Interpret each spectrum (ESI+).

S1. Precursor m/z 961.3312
961.3298   100 "precursor"
653.2226   35
303.0830   35
316.0869   21
449.1457   15
122.0993   15
159.1154   15 "C12H15+"
654.2245   14
339.1035   13
596.2184   13
What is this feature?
C44H58NaO22+; most likely C44H58O22 as [M+Na]+. No structure assigned. This ion alone may not settle the call. Eluted at 3.5 min.

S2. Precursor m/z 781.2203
331.0833   100 "C10H19O12+"
316.0592   33
781.2211   20 "precursor"
332.0834   14
127.0368   5
167.0707   4 "C9H11O3+"
85.0239   4
273.0343   4
318.0715   4
420.1272   3
Which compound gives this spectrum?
Ion formula probably C35H41O20+. Eluted at 3.7 min.

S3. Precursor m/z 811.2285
361.0942   100 "C11H21O13+"
362.0908   15
127.0327   11
97.0222   8
145.0500   7 "C6H9O4+"
136.0787   7
346.0673   7
187.0591   7 "C8H11O5+"
811.2219   7 "precursor"
465.1741   6 "C23H29O10+"
What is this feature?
Ion formula probably C36H43O21+. This scan alone may not settle the call. Eluted at 3.9 min.

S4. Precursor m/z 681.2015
375.1108   100 "C12H23O13+"
681.2012   24 "precursor"
317.0607   16
342.0725   14
360.0847   13
377.1093   13 "C15H21O11+"
314.0801   11
299.0759   11 "C13H15O8+"
376.0866   11
376.1136   9
Best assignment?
Ion formula probably C31H37O17+. Eluted at 3.5 min.

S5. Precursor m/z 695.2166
389.1214   100 "C20H21O8+"
390.1267   46
207.0605   23
356.0972   17
331.0702   16
133.0818   13
400.1042   12
255.1720   12 "C18H23O+"
358.0736   12
197.0786   11 "C10H13O4+"
Identity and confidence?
Ion formula probably C32H39O17+. Eluted at 3.8 min.

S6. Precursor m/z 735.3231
735.3217   100 "precursor"
707.3287   8 "C36H44N8NaO6+ (CO lost)"
560.2679   4
257.1477   3
732.3379   3
375.1782   3
687.3318   3
636.2847   2
708.3378   2
709.3367   2
Identity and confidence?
[M+Na]+ of C37H44N8O7; a weak lead is Citrusin II, CC1NC(=O)C2CCCN2C(=O)CNC(=O)CNC(=O)C(Cc2c[nH]c3ccccc23)NC(=O)C(Cc2ccccc2)NC(=O)C2CCCN2C1=O or something close to it. This scan alone may not settle the call. Eluted at 3.9 min.

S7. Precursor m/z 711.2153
405.1198   100
375.0720   38
406.1194   19
711.2107   13 "precursor"
390.0870   9
441.0160   8 "C13H13O17+"
407.1325   8 "C20H23O9+"
634.3291   7
195.1185   7
403.1305   6
Best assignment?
C32H39O18+; most likely C32H38O18 as [M+H]+. No structure assigned. This scan alone may not settle the call. Eluted at 3.7 min.

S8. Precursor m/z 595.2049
287.0927   100 "C16H15O5+"
288.0966   23
433.1480   20 "C22H25O9+"
449.1463   20 "C22H25O10+"
593.2969   18
85.0218   16
129.0533   15 "C6H9O3+"
285.0836   14
153.0182   13 "C7H5O4+"
415.1418   9 "C15H27O13+"
What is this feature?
C28H35O14+; most likely C28H34O14 as [M+H]+. No structure assigned. Class: Flavonoids. Eluted at 3.5 min.

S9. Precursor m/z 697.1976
391.1044   100
361.0578   16 "C10H17O14+"
149.0915   12
392.1147   11
343.0730   7
105.0657   7
516.3212   6
353.0822   6
389.1300   6 "C13H25O13+"
301.1551   5 "C22H21O+"
What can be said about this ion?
Ion formula probably C31H37O18+. Eluted at 3.7 min.

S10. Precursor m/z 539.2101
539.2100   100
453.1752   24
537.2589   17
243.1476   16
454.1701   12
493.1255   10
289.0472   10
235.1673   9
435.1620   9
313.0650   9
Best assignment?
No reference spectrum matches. No formula scored well. Eluted at 3.5 min.

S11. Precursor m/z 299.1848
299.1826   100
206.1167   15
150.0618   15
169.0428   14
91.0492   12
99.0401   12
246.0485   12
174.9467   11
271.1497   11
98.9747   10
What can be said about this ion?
Ion formula probably C16H27O5+. This scan alone may not settle the call. Eluted at 4.0 min.

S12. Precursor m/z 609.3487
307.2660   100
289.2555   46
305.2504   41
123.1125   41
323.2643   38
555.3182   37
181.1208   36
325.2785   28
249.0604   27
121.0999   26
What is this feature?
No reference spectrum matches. No formula scored well. Precursor loses 3 H2O to 555.3182. Eluted at 3.6 min.

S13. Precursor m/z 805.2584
497.1436   100
498.1489   37
153.0142   27
195.0641   26 "C10H11O4+"
179.0328   22 "C9H7O4+"
153.0502   15
521.1493   14 "C21H29O15+"
149.0596   13 "C9H9O2+"
311.0963   12 "C11H19O10+"
479.1297   9 "C26H23O9+"
Best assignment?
Ion formula probably C38H45O19+. Eluted at 3.5 min.

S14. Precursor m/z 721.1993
207.0660   100 "C11H11O4+"
175.0370   28 "C10H7O3+"
208.0679   14
575.1807   5
316.0561   4
120.0483   4
147.0408   4
317.1467   3
119.0502   3
420.1641   3
What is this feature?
Ion formula probably C33H37O18+. Eluted at 3.6 min.

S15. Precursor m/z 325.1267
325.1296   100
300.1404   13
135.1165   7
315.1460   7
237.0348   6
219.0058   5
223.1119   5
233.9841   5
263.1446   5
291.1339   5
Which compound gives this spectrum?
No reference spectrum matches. No formula scored well. By mass alone: 135.1165 C10H15+. Eluted at 3.6 min.

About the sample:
Sample origin: Citrus sinensis
Acquired on: maXis 4G
Sample: material: leaf; extract: ethanol (100%)
Dataset: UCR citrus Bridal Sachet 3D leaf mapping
Keywords: citrus, orange, HLB, greening, leaf
Accession: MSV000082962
